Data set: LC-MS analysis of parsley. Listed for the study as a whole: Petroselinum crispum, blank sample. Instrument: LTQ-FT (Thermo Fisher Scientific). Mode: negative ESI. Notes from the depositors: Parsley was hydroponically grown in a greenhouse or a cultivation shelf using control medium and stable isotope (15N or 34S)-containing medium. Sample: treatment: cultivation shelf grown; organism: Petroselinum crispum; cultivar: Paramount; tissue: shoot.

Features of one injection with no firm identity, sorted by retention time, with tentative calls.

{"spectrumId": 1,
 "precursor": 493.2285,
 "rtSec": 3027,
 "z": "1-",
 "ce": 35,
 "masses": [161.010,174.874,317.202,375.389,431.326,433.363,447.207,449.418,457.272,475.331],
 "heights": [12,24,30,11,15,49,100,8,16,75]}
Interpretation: The ion is C22H37O12-. A better scan would help confirm this. Much of the strong signal is not assigned to this ion.

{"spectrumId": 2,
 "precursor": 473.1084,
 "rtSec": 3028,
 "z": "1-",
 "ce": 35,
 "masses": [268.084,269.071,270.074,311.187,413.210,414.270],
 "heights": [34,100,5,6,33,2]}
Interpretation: The ion is C23H21O11-. A better scan would help confirm this. Much of the strong signal is not assigned to this ion.

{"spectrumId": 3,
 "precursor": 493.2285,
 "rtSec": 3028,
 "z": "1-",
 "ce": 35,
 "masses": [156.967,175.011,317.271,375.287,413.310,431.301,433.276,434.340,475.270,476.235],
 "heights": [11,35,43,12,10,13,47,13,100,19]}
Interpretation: The ion is C22H37O12-. A better scan would help confirm this. Much of the strong signal is not assigned to this ion.

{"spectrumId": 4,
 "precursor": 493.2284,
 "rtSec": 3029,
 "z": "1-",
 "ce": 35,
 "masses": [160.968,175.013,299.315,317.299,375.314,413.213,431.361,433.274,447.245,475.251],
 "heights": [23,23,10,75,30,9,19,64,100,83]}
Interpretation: The ion is C22H37O12-. A better scan would help confirm this. Much of the strong signal is not assigned to this ion.

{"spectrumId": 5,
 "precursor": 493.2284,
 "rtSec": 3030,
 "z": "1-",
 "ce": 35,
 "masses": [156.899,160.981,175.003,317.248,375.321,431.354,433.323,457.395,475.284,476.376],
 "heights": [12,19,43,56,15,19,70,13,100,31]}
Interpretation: The ion is C22H37O12-. A better scan would help confirm this. Much of the strong signal is not assigned to this ion.

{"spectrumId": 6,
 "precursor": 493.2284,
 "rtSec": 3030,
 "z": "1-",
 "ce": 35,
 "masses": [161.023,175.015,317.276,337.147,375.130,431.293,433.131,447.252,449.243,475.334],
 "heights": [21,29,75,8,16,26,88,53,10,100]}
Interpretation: The ion is C22H37O12-. A better scan would help confirm this. Much of the strong signal is not assigned to this ion.

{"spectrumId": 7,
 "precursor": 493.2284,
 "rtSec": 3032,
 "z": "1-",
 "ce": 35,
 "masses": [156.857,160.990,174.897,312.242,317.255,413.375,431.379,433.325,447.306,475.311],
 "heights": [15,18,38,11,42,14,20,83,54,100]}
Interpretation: The ion is C22H37O12-. A better scan would help confirm this. Much of the strong signal is not assigned to this ion.

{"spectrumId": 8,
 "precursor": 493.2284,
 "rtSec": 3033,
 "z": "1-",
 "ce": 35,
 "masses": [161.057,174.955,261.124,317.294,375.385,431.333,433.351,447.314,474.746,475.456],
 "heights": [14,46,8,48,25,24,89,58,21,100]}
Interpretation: The ion is C22H37O12-. A better scan would help confirm this. Much of the strong signal is not assigned to this ion.

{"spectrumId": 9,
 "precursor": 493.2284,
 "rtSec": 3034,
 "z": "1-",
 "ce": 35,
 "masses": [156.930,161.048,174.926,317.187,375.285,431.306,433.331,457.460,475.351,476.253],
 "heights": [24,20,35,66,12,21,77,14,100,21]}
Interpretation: The ion is C22H37O12-. A better scan would help confirm this. Much of the strong signal is not assigned to this ion.

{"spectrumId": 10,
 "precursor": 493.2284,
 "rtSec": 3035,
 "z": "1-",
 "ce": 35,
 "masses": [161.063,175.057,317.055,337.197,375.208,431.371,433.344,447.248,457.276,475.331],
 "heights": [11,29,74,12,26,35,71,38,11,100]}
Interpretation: The ion is C22H37O12-. A better scan would help confirm this. Much of the strong signal is not assigned to this ion.

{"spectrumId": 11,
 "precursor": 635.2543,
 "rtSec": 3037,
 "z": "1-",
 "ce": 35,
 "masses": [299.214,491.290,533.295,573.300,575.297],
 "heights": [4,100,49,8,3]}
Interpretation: Candidate ion formulas, none certain: C36H38F3N2O3S- 0.29. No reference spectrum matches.

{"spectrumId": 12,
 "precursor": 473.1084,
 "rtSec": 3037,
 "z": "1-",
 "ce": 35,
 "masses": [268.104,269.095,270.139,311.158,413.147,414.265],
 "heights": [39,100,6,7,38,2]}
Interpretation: The ion is C23H21O11-. A better scan would help confirm this.

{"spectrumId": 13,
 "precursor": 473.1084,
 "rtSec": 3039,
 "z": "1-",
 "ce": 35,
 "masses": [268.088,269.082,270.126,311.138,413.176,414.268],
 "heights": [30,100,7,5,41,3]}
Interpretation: Ion C23H21O11-, likely [M-H]- of C23H22O11; structure open. A better scan would help confirm this. Estimated probability 0.92.

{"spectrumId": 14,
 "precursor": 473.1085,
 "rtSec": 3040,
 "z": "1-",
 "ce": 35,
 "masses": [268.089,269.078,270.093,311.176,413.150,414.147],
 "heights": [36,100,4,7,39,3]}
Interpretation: The ion is C23H21O11-. A better scan would help confirm this. Much of the strong signal is not assigned to this ion.

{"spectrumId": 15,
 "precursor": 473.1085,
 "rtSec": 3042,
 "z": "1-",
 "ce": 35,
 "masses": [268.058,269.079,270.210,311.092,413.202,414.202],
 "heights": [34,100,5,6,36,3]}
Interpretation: The ion is C23H21O11-. A better scan would help confirm this.

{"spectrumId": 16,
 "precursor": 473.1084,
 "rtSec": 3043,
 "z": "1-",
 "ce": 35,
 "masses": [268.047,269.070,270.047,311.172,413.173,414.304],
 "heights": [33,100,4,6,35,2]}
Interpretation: The ion is C23H21O11-. A better scan would help confirm this. Much of the strong signal is not assigned to this ion.

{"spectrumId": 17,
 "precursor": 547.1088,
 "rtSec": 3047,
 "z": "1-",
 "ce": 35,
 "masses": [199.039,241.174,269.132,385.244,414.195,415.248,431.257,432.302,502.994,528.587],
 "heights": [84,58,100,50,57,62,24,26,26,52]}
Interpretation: Tentative composition C25H23O14-. Much of the strong signal is not assigned to this ion.

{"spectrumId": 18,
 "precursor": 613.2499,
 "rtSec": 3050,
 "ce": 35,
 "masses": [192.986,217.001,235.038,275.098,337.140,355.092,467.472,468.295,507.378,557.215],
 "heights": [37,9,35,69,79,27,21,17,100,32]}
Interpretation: Tentative composition C29H32F3N8O4-. A better scan would help confirm this. Estimated probability 0.73.
Possible structures for C28H31F3N8O2 [M+HCOO]- (probability): firmonertinib, C=CC(=O)Nc1cc(Nc2nccc(-c3cn(C)c4ccccc34)n2)c(OCC(F)(F)F)nc1N(C)CCN(C)C: 31% | other: 69%

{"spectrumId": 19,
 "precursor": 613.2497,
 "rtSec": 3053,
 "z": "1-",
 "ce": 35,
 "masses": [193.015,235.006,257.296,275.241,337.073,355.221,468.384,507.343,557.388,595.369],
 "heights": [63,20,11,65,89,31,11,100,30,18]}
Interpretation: Tentative composition C29H41O14-. Much of the strong signal is not assigned to this ion.

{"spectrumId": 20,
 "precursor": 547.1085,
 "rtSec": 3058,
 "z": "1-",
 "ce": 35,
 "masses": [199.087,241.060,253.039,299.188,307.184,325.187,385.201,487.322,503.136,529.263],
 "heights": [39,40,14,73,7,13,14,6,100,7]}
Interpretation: The ion is C25H23O14-. A better scan would help confirm this. Much of the strong signal is not assigned to this ion.

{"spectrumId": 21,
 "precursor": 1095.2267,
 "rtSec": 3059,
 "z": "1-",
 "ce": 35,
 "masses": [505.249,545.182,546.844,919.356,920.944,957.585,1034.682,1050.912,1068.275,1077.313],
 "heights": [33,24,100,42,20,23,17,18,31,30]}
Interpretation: Tentative composition C50H47O28-. Much of the strong signal is not assigned to this ion.

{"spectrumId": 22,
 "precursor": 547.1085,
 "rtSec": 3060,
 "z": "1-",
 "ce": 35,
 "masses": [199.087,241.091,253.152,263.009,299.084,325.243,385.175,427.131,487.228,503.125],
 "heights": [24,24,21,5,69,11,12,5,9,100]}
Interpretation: The ion is C25H23O14-. A better scan would help confirm this.

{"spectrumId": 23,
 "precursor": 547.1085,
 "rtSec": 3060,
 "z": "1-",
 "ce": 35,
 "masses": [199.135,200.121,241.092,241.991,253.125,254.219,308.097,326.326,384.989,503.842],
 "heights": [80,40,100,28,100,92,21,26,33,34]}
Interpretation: The ion is C25H23O14-. A better scan would help confirm this.

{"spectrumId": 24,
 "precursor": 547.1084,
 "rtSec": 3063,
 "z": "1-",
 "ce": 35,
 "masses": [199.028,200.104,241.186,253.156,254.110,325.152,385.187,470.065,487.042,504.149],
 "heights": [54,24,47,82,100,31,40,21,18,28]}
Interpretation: The ion is C25H23O14-. A better scan would help confirm this. Much of the strong signal is not assigned to this ion.

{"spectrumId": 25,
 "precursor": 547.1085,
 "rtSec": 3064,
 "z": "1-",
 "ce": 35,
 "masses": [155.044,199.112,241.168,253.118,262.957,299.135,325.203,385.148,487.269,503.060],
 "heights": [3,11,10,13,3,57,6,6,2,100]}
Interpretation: The ion is C25H23O14-. A better scan would help confirm this. Much of the strong signal is not assigned to this ion.

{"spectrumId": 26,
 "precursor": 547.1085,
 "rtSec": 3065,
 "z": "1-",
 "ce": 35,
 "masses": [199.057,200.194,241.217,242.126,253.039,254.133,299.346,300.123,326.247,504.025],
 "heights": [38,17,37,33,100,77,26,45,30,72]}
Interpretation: The ion is C25H23O14-. A better scan would help confirm this. Much of the strong signal is not assigned to this ion.

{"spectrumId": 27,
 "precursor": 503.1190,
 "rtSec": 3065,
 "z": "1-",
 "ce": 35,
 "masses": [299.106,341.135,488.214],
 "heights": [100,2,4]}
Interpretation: Tentative composition C24H23O12-. A better scan would help confirm this.

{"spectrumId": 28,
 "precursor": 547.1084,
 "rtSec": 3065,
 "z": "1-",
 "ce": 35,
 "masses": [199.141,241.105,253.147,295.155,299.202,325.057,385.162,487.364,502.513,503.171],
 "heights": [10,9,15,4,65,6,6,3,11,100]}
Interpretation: The ion is C25H23O14-. A better scan would help confirm this. Much of the strong signal is not assigned to this ion.

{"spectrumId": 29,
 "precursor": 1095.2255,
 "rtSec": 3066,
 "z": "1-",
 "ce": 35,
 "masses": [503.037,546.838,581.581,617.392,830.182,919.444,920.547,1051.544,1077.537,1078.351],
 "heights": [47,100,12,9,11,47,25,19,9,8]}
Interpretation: Tentative composition C50H47O28-. Much of the strong signal is not assigned to this ion.

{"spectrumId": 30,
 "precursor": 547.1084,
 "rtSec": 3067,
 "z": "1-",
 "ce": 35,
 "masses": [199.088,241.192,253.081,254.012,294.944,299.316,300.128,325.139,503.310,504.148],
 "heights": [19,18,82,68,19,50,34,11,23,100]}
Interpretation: The ion is C25H23O14-. A better scan would help confirm this. Much of the strong signal is not assigned to this ion.

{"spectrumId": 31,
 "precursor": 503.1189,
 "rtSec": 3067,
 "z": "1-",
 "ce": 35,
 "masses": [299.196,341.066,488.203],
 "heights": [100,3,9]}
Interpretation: Tentative composition C24H23O12-. A better scan would help confirm this. Much of the strong signal is not assigned to this ion.

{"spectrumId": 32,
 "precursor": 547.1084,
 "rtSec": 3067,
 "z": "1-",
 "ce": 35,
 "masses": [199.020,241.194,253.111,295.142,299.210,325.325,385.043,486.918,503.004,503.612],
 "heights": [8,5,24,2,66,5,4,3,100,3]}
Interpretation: The ion is C25H23O14-. A better scan would help confirm this. Much of the strong signal is not assigned to this ion.

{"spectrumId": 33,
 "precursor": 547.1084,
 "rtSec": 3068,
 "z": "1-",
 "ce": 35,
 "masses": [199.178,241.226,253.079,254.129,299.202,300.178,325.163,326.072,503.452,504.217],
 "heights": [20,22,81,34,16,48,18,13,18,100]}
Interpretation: The ion is C25H23O14-. A better scan would help confirm this. Much of the strong signal is not assigned to this ion.

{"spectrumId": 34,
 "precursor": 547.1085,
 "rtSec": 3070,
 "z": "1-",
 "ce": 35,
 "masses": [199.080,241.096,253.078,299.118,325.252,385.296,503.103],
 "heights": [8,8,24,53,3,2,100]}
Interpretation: The ion is C25H23O14-. A better scan would help confirm this. Much of the strong signal is not assigned to this ion.
